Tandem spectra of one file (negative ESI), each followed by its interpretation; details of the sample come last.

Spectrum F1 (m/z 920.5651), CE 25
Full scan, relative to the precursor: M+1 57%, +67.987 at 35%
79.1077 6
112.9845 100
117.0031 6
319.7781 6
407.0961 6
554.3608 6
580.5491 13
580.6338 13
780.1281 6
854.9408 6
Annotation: Best ion formula, uncertain: C48H84NNaO12P-. This ion alone may not settle the call. Eluted at 505 s.

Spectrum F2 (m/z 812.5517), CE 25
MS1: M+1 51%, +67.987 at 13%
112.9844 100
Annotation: The ion is C42H79NNaO12-. This ion alone may not settle the call. Eluted at 509 s.

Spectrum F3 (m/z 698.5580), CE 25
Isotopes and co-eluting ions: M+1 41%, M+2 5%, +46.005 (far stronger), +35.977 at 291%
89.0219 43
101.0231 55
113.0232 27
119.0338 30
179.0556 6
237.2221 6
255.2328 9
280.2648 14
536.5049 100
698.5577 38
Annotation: Likely formula C40H77NO8 ([M-H]-, ion C40H76NO8-). Eluted at 512 s.

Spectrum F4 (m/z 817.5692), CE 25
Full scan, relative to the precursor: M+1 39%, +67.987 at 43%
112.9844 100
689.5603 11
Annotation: The ion is C41H83N2NaO10P-. This ion alone may not settle the call. Eluted at 514 s.

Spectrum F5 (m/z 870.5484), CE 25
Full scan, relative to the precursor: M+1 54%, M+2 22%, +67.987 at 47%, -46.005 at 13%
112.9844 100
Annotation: The ion is C44H82NNaO12P-. This ion alone may not settle the call. Eluted at 514 s.

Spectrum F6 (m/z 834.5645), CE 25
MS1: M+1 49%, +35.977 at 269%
102.9555 28
129.9746 14
152.9952 23 C3H6O5P-
283.2422 30 C21H31-
283.2648 37 C18H35O2-
327.2336 100 C22H31O2-
419.2575 22 C21H40O6P-
464.3136 32 C23H47NO6P-
747.4949 18 C43H72O8P- (C4H9NO lost)
774.5460 51 C45H77NO7P- (C2H4O2 lost)
Annotation: Likely the lipid PC O-38:7 (C46H80NO7P, [M+HCOO]-). Confidence 0.73. Eluted at 514 s.

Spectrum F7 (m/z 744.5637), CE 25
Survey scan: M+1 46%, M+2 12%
89.0230 39
101.0231 42
113.0233 22
119.0337 28
161.0448 6 C6H9O5-
179.0550 11 C6H11O6-
255.2331 10 C16H31O2-
280.2630 8
536.5051 100 C34H66NO3-
698.5579 99 C40H76NO8- (CH2O2 lost)
Annotation: Best ion formula, uncertain: C41H78NO10-. This scan alone may not settle the call. Confidence 0.71. Eluted at 515 s.

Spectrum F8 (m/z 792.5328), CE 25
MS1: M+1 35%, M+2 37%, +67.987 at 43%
230.2005 8
253.2166 33 C16H29O2-
255.2324 52 C16H31O2-
279.2332 100 C18H31O2-
281.2488 51 C18H33O2-
303.2327 26 C20H31O2-
393.9641 7
460.7793 6
550.0305 6
742.5375 63
Annotation: Tentatively the lipid PC 34:2 (C42H80NO8P, [M+Cl]-). Confidence 0.52. Eluted at 516 s.

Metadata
MS platform: Thermo Q Exactive Orbitrap
Run type: pooled QC
Method: negative ion mode
This injection: sample source: Renal cancer cells (RCC4) Factor Value[Ion; chromatography: Reversed phase; ACQUITY UPLC CSH C18 (150 x 2.1mm,1.7um); material: Renal cancer cells (RCC4)
Title: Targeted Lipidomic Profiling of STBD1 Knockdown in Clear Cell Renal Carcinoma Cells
